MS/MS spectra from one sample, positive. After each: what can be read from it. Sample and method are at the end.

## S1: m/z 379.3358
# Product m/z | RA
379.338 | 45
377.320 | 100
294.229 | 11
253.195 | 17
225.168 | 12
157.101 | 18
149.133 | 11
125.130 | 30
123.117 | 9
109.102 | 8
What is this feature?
Best ion formula, uncertain: C28H43+. Retention 9.2 min.

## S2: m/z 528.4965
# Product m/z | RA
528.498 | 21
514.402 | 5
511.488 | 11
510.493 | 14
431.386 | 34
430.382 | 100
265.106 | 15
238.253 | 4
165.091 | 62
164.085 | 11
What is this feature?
The ion is C32H66NO4+. This scan alone may not settle the call. Much of the strong signal is not assigned to this ion. Retention 9.2 min.

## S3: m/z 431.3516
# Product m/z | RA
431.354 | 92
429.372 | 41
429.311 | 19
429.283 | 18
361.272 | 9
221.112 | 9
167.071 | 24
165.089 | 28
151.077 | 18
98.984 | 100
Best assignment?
Best ion formula, uncertain: C28H47O3+. Much of the strong signal is not assigned to this ion. Retention 9.2 min.

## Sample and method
Organism: Homo sapiens
MS platform: maXis impact HD
Method: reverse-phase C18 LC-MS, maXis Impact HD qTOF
Material: stool (fecal swab)
Extract: 90% ethanol-water
Study: American Gut Phase 1 - Metabolomics
